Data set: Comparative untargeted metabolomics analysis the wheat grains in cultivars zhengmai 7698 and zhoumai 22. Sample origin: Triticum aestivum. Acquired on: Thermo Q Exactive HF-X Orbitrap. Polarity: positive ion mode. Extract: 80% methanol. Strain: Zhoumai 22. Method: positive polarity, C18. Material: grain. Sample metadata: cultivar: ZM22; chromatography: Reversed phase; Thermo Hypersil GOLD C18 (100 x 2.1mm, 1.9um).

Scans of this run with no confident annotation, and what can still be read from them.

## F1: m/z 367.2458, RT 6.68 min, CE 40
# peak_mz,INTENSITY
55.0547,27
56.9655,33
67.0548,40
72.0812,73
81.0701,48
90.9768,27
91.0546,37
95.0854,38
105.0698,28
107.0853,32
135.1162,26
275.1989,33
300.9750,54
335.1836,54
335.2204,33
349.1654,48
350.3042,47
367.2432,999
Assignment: Losses from the precursor: CH4O to 335.2204. Low-mass fragments fit 107.0853 C8H11+, 105.0698 C8H9+, 95.0854 C7H11+, 91.0546 C7H7+, 81.0701 C6H9+, 72.0812 C4H10N+, 67.0548 C5H7+, 55.0547 C4H7+. The spectrum may be mixed.

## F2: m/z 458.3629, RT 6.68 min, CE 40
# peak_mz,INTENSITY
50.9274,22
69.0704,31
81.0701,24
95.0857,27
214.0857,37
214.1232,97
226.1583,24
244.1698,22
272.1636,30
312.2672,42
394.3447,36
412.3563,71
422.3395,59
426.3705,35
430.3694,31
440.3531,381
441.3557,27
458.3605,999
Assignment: Losses from the precursor: H2O to 440.3531. Tentative formulas, best first: C29H48NO3+, score 0.92. Under C29H48NO3+: main product ions: 440.3531 C29H46NO2+, 430.3694 C28H48NO2+, 244.1698 C16H22NO+, 214.1232 C14H16NO+, 95.0857 C7H11+, 81.0701 C6H9+, 69.0704 C5H9+.

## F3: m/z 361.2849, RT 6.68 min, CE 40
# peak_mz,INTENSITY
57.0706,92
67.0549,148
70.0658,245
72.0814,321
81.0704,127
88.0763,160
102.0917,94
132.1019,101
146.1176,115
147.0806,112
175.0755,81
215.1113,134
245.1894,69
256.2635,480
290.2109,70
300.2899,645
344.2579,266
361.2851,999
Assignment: Ion formula C22H37N2O2+; adduct and structure open. A better scan would help confirm this. Confidence 0.97. The spectrum may be mixed.
Peaks: 57.0706 C4H9+ | 67.0549 C5H7+ | 70.0658 C4H8N+ | 72.0814 C4H10N+ | 81.0704 C6H9+ | 88.0763 C4H10NO+ | 102.0917 C5H12NO+ | 132.1019 C6H14NO2+ | 146.1176 C7H16NO2+ | 147.0806 C10H11O+ | 175.0755 C11H11O2+ | 256.2635 C16H34NO+ | 361.2851 C22H37N2O2+ (precursor)

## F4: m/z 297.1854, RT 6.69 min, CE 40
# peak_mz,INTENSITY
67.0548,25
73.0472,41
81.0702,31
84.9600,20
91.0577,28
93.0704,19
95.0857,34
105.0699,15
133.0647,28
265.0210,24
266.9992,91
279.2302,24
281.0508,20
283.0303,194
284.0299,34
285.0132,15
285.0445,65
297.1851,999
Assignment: Ion formula probably C20H25O2+. This spectrum alone may not be enough to confirm it. The spectrum may be mixed.

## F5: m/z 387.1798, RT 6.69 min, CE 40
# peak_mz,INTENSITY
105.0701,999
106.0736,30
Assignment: Ion formula probably C22H27O6+. Confidence 0.86.
Peaks: 105.0701 C8H9+

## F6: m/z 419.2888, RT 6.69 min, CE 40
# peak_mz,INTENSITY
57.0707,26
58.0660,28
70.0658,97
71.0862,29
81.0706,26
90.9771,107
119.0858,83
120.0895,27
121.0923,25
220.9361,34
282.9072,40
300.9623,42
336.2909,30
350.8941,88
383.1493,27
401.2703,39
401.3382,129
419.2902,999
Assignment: Ion formula probably C22H40N2NaO4+. This ion alone may not settle the call. The spectrum may be mixed.

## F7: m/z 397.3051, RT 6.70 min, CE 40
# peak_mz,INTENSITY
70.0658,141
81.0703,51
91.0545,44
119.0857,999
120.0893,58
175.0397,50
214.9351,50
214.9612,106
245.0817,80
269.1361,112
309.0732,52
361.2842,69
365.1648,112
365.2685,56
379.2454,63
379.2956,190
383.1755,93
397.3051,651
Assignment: Ion formula probably C22H41N2O4+. A better scan would help confirm this. Confidence 0.72. The spectrum may be mixed.
Peaks: 70.0658 C4H8N+ | 81.0703 C6H9+ | 91.0545 C7H7+ | 119.0857 C9H11+ | 175.0397 C10H7O3+ | 379.2956 C22H39N2O3+ | 397.3051 C22H41N2O4+ (precursor)

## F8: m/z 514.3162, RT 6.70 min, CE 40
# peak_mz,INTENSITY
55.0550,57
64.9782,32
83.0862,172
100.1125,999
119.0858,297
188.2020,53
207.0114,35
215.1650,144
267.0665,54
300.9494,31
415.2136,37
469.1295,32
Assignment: Ion formula probably C30H44NO6+. Confidence 0.81.
Peaks: 55.0550 C4H7+ | 83.0862 C6H11+ | 100.1125 C6H14N+ | 119.0858 C9H11+ | 188.2020 C11H26NO+ | 215.1650 C12H23O3+ | 267.0665 C16H11O4+

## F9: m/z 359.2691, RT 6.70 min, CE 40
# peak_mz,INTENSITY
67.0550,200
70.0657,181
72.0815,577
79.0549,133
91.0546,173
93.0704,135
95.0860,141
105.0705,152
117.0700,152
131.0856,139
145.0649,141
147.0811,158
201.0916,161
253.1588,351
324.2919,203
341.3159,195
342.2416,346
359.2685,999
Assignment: Ion formula probably C22H35N2O2+. Confidence 0.76. The spectrum may be mixed.
Peaks: 67.0550 C5H7+ | 70.0657 C4H8N+ | 72.0815 C4H10N+ | 79.0549 C6H7+ | 91.0546 C7H7+ | 93.0704 C7H9+ | 95.0860 C7H11+ | 105.0705 C8H9+ | 117.0700 C9H9+ | 131.0856 C10H11+ | 145.0649 C10H9O+ | 147.0811 C10H11O+ | 201.0916 C13H13O2+ | 359.2685 C22H35N2O2+ (precursor)

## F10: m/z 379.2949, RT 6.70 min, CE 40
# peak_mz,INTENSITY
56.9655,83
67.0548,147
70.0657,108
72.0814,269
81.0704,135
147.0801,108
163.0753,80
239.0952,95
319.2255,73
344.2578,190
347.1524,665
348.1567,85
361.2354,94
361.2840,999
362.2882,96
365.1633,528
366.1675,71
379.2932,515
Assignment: Ion formula probably C22H39N2O3+. A better scan would help confirm this. The spectrum may be mixed.

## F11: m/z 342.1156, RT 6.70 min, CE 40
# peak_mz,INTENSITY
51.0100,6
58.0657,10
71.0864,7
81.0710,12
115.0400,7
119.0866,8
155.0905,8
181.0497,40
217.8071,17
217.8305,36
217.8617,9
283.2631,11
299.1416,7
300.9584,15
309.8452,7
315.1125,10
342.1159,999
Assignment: Low-mass fragments fit 115.0400 C5H7O3+, 58.0657 C3H8N+.

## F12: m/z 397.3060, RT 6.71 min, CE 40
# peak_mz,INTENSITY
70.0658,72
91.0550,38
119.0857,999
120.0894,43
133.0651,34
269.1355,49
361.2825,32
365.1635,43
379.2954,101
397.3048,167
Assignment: Low-mass fragments fit 119.0857 C9H11+, 70.0658 C4H8N+. The spectrum may be mixed.

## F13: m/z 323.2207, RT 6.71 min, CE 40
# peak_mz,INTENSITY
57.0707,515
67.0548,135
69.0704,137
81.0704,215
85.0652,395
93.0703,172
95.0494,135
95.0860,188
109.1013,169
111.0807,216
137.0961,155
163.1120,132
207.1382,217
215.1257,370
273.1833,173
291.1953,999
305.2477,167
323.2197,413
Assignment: Tentatively the lipid FA 18:4;O2 methyl ester (C19H30O4, [M+H]+). Confidence 0.57.
Peaks: 57.0707 C4H9+ | 67.0548 C5H7+ | 69.0704 C5H9+ | 81.0704 C6H9+ | 85.0652 C5H9O+ | 93.0703 C7H9+ | 95.0494 C6H7O+ | 95.0860 C7H11+ | 109.1013 C8H13+ | 111.0807 C7H11O+ | 137.0961 C9H13O+ | 163.1120 C11H15O+ | 207.1382 C13H19O2+ | 291.1953 C18H27O3+ | 323.2197 C19H31O4+ (precursor)

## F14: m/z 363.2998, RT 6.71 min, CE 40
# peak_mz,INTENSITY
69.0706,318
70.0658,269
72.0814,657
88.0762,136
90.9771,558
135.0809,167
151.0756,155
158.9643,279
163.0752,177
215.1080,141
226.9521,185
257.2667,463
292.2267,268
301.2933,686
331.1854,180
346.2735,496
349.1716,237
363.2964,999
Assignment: Losses from the precursor: NH3 to 346.2735. Low-mass fragments fit 135.0809 C9H11O+, 88.0762 C4H10NO+, 72.0814 C4H10N+, 70.0658 C4H8N+, 69.0706 C5H9+. The spectrum may be mixed.

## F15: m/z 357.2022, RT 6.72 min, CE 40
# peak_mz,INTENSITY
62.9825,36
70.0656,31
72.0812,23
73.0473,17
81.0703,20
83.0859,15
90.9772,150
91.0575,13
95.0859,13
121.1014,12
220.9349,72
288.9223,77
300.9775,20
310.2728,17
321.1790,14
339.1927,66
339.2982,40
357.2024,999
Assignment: Losses from the precursor: H2O to 339.1927. Low-mass fragments fit 121.1014 C9H13+, 95.0859 C7H11+, 83.0859 C6H11+, 81.0703 C6H9+, 72.0812 C4H10N+, 70.0656 C4H8N+.

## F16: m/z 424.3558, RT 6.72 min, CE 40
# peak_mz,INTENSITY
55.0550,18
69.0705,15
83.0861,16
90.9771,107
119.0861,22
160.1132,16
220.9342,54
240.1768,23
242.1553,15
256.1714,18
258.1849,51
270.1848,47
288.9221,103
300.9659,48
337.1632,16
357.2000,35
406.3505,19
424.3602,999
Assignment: Low-mass fragments fit 119.0861 C9H11+, 83.0861 C6H11+, 69.0705 C5H9+, 55.0550 C4H7+.

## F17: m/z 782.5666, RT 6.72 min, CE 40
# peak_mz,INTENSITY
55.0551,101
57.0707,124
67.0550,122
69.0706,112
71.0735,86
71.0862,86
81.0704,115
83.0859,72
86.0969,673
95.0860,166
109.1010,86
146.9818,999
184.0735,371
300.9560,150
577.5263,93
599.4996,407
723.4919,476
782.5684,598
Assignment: Ion formula probably C42H82NNaO8P+. Confidence 0.64.
Peaks: 55.0551 C4H7+ | 57.0707 C4H9+ | 67.0550 C5H7+ | 69.0706 C5H9+ | 71.0862 C5H11+ | 81.0704 C6H9+ | 83.0859 C6H11+ | 86.0969 C5H12N+ | 95.0860 C7H11+ | 109.1010 C8H13+ | 146.9818 C2H5NaO4P+ | 782.5684 C42H82NNaO8P+ (precursor)

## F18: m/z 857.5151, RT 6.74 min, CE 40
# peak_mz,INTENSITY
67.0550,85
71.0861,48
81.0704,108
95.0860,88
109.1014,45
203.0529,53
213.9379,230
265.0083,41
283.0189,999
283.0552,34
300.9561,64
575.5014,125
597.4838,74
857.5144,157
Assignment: C43H79NaO13P+; most likely C43H79O13P as [M+Na]+. No structure assigned. Class: Glycerophospholipids. A better scan would help confirm this. Confidence 0.91.
Peaks: 67.0550 C5H7+ | 71.0861 C5H11+ | 81.0704 C6H9+ | 95.0860 C7H11+ | 109.1014 C8H13+ | 203.0529 C6H12NaO6+ | 265.0083 C6H11NaO8P+ | 283.0189 C6H13NaO9P+ | 575.5014 C35H68NaO4+ | 857.5144 C43H79NaO13P+ (precursor)

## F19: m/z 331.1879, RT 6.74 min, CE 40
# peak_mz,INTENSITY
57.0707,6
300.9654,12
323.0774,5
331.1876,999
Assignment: Ion formula probably C18H28NaO4+. A better scan would help confirm this.

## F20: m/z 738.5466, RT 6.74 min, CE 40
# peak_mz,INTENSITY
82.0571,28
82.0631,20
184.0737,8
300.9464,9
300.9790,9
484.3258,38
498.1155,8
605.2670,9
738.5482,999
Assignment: Probably HexCer 34:1;O3, C40H77NO9, as [M+Na]+. A better scan would help confirm this. Confidence 0.78.
Peaks: 82.0631 C3H9NNa+ | 484.3258 C24H47NNaO7+ | 738.5482 C40H77NNaO9+ (precursor)

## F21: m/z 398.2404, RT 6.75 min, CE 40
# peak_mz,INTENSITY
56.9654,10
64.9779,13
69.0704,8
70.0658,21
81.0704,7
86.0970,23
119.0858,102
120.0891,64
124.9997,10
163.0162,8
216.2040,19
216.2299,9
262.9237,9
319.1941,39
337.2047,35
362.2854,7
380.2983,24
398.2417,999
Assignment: [M+Na]+ of C21H33N3O3; best candidate, uncertain: CC(C)(C)C(=O)Nc1cc(NC(=O)C(C)(C)C)cc(NC(=O)C(C)(C)C)c1. This ion alone may not settle the call. Confidence 0.65.
Peaks: 69.0704 C5H9+ | 70.0658 C4H8N+ | 81.0704 C6H9+ | 86.0970 C5H12N+ | 119.0858 C9H11+ | 398.2417 C21H33N3NaO3+ (precursor)

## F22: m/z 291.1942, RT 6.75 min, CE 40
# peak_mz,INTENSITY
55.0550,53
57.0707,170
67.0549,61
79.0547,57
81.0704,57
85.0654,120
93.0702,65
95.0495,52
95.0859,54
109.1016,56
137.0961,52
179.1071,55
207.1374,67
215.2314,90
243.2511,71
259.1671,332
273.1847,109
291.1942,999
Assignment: Losses from the precursor: H2O to 273.1847. Low-mass fragments fit 109.1016 C8H13+, 95.0859 C7H11+, 95.0495 C6H7O+, 93.0702 C7H9+, 85.0654 C5H9O+, 81.0704 C6H9+, 79.0547 C6H7+, 67.0549 C5H7+, 57.0707 C4H9+, 55.0550 C4H7+.

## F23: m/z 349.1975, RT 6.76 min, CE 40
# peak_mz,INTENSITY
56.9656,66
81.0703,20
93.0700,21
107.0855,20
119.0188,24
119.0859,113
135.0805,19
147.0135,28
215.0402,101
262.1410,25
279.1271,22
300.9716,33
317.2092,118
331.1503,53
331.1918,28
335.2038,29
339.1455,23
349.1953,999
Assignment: Low-mass fragments fit 135.0805 C9H11O+, 119.0859 C9H11+, 107.0855 C8H11+, 93.0700 C7H9+, 81.0703 C6H9+.

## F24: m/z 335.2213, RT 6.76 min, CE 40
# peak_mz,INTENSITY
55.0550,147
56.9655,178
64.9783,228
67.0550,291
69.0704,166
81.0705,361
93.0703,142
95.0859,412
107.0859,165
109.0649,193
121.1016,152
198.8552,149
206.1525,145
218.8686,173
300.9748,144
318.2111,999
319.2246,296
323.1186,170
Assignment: Ion formula probably C20H31O4+.

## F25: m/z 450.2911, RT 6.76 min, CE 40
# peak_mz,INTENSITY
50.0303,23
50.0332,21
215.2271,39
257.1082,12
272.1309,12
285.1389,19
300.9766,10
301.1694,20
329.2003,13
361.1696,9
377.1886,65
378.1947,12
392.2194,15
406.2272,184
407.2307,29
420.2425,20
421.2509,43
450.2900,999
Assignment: Ion formula C31H36N3+; adduct and structure open.
